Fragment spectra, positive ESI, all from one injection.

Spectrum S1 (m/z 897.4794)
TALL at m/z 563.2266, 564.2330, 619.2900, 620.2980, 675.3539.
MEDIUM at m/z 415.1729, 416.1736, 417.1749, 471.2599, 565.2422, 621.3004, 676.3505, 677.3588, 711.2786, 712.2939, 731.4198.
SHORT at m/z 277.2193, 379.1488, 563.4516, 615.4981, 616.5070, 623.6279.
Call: Ion formula probably C53H69O12+. Confidence 0.57. tR 10.7 min.
Ranked candidates for C53H68O12 [M+H]+: 0.14 CC(C)(C)c1cc(CCC(=O)OCC(COC(=O)CCc2ccc(O)cc2)(COC(=O)CCc2ccc(O)cc2)COC(=O)CCc2cc(C(C)(C)C)c(O)c(C(C)(C)C)c2)ccc1O (in silico); 0.86 not listed

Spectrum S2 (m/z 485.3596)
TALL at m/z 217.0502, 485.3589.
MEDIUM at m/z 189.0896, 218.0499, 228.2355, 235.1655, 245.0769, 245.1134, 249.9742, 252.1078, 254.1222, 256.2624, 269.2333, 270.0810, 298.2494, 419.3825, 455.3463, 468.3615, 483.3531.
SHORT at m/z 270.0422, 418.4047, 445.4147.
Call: The ion is C29H50NaO4+. This ion alone may not settle the call. tR 9.9 min.

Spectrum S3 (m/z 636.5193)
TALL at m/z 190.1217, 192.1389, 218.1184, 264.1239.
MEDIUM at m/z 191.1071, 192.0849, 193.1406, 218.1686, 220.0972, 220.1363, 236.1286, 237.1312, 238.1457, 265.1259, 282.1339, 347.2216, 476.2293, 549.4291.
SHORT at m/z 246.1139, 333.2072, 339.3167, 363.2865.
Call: Ion formula probably C38H70NO6+. Confidence 0.57. tR 10.5 min.

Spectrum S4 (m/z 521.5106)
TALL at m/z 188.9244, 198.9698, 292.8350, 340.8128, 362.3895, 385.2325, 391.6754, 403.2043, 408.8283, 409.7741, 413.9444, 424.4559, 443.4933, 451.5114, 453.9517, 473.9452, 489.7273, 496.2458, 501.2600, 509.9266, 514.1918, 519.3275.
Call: Reads as inorganic or metal-containing ion. Confidence 0.65. tR 12.4 min.

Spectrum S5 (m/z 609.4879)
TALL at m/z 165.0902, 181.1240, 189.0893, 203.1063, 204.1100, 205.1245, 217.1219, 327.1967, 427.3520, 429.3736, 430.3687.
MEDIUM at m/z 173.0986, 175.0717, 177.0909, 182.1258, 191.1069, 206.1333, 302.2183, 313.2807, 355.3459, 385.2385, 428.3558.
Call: Ion formula probably C40H65O4+. This scan alone may not settle the call. tR 10.6 min.

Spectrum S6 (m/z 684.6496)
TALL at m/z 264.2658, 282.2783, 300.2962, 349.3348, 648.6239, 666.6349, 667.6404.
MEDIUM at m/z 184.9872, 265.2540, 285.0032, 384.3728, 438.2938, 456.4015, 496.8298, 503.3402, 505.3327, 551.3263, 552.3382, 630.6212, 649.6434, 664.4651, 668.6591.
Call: Likely formula C42H85NO5 ([M+H]+, ion C42H86NO5+). tR 11.6 min.

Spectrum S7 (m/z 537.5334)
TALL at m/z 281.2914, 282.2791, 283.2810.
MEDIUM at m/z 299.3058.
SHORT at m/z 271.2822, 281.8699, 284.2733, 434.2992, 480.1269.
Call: Tentatively N-[2-(hexadecanoylamino)ethyl]hexadecanamide, CCCCCCCCCCCCCCCC(=O)NCCNC(=O)CCCCCCCCCCCCCCC or a related isomer (C34H68N2O2, [M+H]+). Likely class: Fatty Acyls. This scan alone may not settle the call. Confidence 0.59. tR 11.4 min.
Ranked candidates for C34H68N2O2 [M+H]+: 0.59 N-[2-(hexadecanoylamino)ethyl]hexadecanamide, CCCCCCCCCCCCCCCC(=O)NCCNC(=O)CCCCCCCCCCCCCCC; 0.41 not listed

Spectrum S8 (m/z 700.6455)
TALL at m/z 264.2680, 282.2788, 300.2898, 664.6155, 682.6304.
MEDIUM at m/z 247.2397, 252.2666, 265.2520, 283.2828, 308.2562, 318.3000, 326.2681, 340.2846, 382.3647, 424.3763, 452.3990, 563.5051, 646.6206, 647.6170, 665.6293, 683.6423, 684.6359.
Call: Likely formula C42H85NO6 ([M+H]+, ion C42H86NO6+). Likely class: Sphingolipids. Confidence 0.97. tR 9.9 min.

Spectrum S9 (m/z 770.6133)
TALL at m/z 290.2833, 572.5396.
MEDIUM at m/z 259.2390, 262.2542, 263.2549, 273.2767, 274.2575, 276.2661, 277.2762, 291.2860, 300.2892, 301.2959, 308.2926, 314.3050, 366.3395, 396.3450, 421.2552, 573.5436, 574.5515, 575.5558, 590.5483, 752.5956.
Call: Ion formula probably C44H84NO9+. This scan alone may not settle the call. Confidence 0.72. tR 10.5 min.

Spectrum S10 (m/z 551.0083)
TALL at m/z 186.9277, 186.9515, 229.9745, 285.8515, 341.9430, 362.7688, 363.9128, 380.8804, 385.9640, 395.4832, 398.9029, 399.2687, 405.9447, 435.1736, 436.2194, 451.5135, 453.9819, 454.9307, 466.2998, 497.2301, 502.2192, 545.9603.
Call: Reads as inorganic or metal-containing ion. Confidence 0.65. tR 12.3 min.

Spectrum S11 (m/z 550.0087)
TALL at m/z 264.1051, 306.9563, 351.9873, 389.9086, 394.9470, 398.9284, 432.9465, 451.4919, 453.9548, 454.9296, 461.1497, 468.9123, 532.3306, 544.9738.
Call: Reads as inorganic or metal-containing ion. Confidence 0.65. tR 13.3 min.

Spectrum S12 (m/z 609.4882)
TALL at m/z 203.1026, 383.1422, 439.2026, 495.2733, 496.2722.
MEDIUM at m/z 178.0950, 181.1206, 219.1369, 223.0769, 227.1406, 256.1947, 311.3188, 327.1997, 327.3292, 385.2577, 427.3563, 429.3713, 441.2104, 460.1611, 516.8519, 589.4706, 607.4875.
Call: Ion formula probably C40H65O4+. This scan alone may not settle the call. Much of the strong signal is not assigned to this ion. tR 10.6 min.

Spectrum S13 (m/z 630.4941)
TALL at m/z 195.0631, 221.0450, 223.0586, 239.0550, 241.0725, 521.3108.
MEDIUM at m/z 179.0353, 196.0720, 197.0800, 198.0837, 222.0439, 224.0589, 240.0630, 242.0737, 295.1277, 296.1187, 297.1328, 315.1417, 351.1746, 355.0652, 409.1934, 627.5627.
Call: Ion formula probably C35H68NO8+. This scan alone may not settle the call. tR 10.2 min.

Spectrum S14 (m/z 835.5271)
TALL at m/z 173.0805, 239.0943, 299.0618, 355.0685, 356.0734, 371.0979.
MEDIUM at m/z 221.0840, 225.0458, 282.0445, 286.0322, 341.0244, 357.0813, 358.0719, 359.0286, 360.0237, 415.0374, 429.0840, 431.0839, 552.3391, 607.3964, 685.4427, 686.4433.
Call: Reads as siloxane background ion. This scan alone may not settle the call. Confidence 0.93. tR 11.4 min.

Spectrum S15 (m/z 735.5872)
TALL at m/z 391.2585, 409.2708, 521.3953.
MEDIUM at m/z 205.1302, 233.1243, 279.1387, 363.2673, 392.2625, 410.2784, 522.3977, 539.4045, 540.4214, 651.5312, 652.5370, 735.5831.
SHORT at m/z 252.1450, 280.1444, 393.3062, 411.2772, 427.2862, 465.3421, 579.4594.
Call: Ion formula probably C43H79N2O7+. Confidence 0.75. tR 11.0 min.
Ranked candidates for C43H78N2O7 [M+H]+: 0.10 CCCCC=CCC=CC(CCCCCCC(=O)NCC(=O)NC(CO)C(=O)O)OC(=O)CCCCCCCCCCCCCCCCCCCC; 0.90 not listed

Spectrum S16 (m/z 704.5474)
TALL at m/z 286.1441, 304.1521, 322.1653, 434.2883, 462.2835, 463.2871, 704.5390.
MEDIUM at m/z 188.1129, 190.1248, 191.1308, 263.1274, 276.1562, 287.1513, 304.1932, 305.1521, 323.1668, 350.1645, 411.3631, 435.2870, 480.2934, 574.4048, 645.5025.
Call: Candidate ion formulas, none certain: C42H74NO7+, score 0.24. tR 11.1 min.

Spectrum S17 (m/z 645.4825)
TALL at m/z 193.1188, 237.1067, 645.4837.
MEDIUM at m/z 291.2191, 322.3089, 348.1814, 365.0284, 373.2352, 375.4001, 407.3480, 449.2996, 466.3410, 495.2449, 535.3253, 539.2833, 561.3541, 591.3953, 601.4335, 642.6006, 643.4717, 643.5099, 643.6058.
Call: Candidate ion formulas, none certain: C38H65N2O6+, score 0.16. tR 11.1 min.

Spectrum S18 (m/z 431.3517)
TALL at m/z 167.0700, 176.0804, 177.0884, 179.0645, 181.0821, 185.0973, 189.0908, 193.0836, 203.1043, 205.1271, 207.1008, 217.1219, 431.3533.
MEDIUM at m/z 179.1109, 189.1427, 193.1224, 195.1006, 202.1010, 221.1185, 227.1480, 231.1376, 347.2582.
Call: The ion is C28H47O3+. Much of the strong signal is not assigned to this ion. tR 10.1 min.

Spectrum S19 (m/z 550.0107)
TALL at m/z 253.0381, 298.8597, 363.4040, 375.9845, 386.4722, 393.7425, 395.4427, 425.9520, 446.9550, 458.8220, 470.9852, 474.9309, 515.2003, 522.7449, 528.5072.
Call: Reads as inorganic or metal-containing ion. Confidence 0.65. tR 12.8 min.

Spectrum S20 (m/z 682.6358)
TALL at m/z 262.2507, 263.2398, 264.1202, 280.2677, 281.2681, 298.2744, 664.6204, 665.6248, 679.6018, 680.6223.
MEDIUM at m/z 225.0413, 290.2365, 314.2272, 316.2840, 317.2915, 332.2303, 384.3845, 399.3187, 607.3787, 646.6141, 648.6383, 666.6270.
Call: Precursor loses 2 H2O to 646.6141. The ion is C42H84NO5+. Much of the strong signal is not assigned to this ion. tR 10.5 min.

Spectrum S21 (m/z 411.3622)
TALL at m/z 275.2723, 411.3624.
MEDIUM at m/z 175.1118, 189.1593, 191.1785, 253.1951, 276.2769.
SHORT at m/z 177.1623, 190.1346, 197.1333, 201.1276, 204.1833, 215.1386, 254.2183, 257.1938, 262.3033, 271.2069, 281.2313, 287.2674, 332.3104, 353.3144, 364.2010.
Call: Ion formula probably C29H47O+. tR 10.5 min.

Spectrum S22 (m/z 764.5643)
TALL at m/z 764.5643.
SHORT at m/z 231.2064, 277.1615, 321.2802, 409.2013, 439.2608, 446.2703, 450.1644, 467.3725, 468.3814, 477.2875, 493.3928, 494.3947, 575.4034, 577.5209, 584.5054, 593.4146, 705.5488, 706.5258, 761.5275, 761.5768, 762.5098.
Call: The ion is C42H79NNaO9+. This ion alone may not settle the call. tR 10.0 min.

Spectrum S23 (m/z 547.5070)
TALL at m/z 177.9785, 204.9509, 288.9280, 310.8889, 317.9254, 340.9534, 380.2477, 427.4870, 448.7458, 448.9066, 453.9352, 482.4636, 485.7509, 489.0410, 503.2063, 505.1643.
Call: Reads as inorganic or metal-containing ion. Confidence 0.65. tR 13.0 min.

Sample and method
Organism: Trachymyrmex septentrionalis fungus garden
Mass spectrometer: maXis
Material: fungus garden
Method: C18 reversed phase, ESI, maXis Q-TOF
Extract: dichloromethane/methanol
Study: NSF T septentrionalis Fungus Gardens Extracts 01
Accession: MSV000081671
